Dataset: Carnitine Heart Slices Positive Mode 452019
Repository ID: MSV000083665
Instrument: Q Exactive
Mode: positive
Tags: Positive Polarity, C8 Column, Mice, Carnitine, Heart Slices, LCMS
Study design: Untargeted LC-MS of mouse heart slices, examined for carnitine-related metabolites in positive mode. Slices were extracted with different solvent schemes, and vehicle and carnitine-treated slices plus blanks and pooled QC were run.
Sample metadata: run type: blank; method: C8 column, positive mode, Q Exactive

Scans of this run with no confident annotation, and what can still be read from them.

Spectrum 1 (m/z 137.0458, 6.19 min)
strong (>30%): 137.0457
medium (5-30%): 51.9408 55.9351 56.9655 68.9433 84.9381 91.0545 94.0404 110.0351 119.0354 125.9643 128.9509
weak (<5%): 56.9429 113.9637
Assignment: Likely formula C5H4N4O ([M+H]+, ion C5H5N4O+).

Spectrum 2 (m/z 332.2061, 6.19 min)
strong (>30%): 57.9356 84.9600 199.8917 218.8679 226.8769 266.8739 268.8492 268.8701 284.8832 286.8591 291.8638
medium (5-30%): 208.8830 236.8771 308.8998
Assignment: Formula: undetermined. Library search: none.

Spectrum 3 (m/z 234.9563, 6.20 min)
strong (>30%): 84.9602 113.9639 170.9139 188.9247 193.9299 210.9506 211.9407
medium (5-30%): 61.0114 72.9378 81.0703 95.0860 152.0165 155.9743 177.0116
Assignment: Likely inorganic or metal-containing ion. This scan alone may not settle the call.

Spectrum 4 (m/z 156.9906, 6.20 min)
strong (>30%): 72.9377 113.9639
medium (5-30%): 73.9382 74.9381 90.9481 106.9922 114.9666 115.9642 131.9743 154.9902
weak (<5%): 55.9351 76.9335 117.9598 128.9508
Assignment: Likely inorganic or metal-containing ion.

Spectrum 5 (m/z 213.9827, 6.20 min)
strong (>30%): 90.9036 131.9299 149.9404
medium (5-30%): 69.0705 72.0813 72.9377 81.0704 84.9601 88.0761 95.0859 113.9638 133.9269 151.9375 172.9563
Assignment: Likely inorganic or metal-containing ion.

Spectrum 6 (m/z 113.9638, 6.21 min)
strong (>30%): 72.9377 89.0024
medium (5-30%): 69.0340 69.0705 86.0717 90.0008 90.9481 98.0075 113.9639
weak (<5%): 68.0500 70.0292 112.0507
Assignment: Likely inorganic or metal-containing ion. This scan alone may not settle the call.

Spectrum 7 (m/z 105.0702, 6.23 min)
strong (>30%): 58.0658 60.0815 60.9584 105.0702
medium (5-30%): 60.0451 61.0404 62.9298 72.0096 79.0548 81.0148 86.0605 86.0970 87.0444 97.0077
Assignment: Small ions: 79.0548 C6H7+. Formula: undetermined. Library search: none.

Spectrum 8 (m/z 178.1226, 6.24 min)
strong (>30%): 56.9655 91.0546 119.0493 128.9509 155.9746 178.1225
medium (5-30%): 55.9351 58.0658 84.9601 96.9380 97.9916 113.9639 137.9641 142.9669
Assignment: Likely formula C11H15NO ([M+H]+, ion C11H16NO+). Much of the strong signal is not assigned to this ion.

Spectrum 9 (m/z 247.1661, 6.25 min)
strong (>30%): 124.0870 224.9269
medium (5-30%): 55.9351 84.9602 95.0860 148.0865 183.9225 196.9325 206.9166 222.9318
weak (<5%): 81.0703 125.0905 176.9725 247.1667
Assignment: Tentative composition C12H19N6+.
Peaks: 247.1667 = C12H19N6+ precursor; 148.0865 = C8H10N3+ (loss of C4H9N3); 124.0870 = C6H10N3+ (loss of C6H9N3); 95.0860 = C7H11+ (loss of C5H8N6); 81.0703 = C6H9+ (loss of C6H10N6)

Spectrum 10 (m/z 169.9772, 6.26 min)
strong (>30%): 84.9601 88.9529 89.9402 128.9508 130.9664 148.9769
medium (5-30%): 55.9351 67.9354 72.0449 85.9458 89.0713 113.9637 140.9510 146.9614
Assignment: Likely inorganic or metal-containing ion.

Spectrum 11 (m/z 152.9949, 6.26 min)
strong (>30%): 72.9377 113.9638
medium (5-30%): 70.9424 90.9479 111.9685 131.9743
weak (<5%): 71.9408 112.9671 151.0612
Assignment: Likely inorganic or metal-containing ion.

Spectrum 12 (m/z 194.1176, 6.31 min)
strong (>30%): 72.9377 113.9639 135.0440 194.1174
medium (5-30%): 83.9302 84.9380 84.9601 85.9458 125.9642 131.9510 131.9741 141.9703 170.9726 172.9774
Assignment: Tentative composition C11H16NO2+. Much of the strong signal is not assigned to this ion.

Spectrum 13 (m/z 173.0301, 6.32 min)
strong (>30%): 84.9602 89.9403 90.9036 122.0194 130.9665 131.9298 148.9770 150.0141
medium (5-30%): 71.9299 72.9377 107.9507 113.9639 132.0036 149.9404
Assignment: Likely inorganic or metal-containing ion.

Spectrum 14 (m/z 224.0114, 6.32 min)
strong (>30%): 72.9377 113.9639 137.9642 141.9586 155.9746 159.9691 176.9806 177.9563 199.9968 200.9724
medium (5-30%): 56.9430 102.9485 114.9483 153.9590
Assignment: Likely inorganic or metal-containing ion.

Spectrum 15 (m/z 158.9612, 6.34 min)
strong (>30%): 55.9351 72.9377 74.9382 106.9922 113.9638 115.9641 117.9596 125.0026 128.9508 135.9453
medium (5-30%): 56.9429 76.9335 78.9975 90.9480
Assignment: Likely inorganic or metal-containing ion.
